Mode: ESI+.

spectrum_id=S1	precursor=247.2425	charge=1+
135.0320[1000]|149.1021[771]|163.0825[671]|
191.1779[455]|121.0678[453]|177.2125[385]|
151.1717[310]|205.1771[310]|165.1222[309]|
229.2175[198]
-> Composition C18H31+; not identified further. A better scan would help confirm this. Some main peaks are unassigned, so the spectrum may be mixed. tR 36.5 min.

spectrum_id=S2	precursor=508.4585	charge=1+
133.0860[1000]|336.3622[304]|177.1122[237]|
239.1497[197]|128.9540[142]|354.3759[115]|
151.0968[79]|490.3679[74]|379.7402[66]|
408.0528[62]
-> Tentatively 2-[2-[2-[2-(2-octadecoxyethoxy)ethoxy]ethoxy]ethoxy]ethanol, CCCCCCCCCCCCCCCCCCOCCOCCOCCOCCOCCO or a related isomer (C28H58O6, [M+NH4]+). Class: Organooxygen compounds. Confidence 0.52. tR 36.4 min.
Chance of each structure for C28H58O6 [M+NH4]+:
  2-[2-[2-[2-(2-octadecoxyethoxy)ethoxy]ethoxy]ethoxy]ethanol, CCCCCCCCCCCCCCCCCCOCCOCCOCCOCCOCCO 52%
  not listed 48%
Annotated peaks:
  151.0968 C6H15O4+
  239.1497 C10H23O6+

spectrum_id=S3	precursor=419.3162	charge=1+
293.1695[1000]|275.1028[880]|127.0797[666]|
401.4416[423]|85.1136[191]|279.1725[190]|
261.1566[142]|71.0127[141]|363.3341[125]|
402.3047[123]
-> Ion formula probably C26H43O4+. A better scan would help confirm this. Some main peaks are unassigned, so the spectrum may be mixed. tR 36.6 min.

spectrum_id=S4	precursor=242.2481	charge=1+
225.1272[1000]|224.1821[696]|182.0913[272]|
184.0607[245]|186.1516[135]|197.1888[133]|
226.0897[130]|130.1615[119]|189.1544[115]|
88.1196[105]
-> Ion formula probably C15H32NO+. A better scan would help confirm this. tR 36.4 min.

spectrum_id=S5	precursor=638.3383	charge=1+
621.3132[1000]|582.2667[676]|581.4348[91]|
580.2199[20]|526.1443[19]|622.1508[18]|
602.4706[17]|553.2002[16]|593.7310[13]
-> Ion formula probably C33H54NO7P2+. This ion alone may not settle the call. Confidence 0.83. tR 36.7 min.
Annotated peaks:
  621.3132 C33H51O7P2+ (loss of NH3)

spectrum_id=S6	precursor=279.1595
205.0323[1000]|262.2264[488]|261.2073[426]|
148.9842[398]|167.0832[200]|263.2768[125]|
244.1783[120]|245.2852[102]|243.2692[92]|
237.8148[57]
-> Ion formula probably C16H23O4+. A better scan would help confirm this. Some main peaks are unassigned, so the spectrum may be mixed. tR 36.4 min.

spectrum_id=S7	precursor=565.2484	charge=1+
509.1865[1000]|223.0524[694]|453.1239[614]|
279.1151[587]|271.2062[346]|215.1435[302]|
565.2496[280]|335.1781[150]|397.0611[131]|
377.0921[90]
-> Ion formula probably C29H43O7P2+. Confidence 0.58. tR 36.8 min.
Annotated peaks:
  215.1435 C15H19O+
  223.0524 C11H12O3P+
  271.2062 C19H27O+
  279.1151 C15H20O3P+
  335.1781 C19H28O3P+
  377.0921 C15H23O7P2+
  397.0611 C17H19O7P2+
  453.1239 C21H27O7P2+
  509.1865 C25H35O7P2+ (loss of C4H8)
  565.2496 precursor

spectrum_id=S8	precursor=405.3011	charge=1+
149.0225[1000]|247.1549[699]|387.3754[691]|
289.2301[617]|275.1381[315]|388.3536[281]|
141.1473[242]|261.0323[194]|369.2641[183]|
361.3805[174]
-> Ion formula probably C25H41O4+. A better scan would help confirm this. Some main peaks are unassigned, so the spectrum may be mixed. tR 36.6 min.

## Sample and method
Organism: Homo sapiens
Instrument: LTQ Orbitrap Velos
Treatment: MERS-CoV delta16 mutant infection
Method: lipidomics, positive mode
Time: 24 hours
Material: Calu-3 2B4 cells
Data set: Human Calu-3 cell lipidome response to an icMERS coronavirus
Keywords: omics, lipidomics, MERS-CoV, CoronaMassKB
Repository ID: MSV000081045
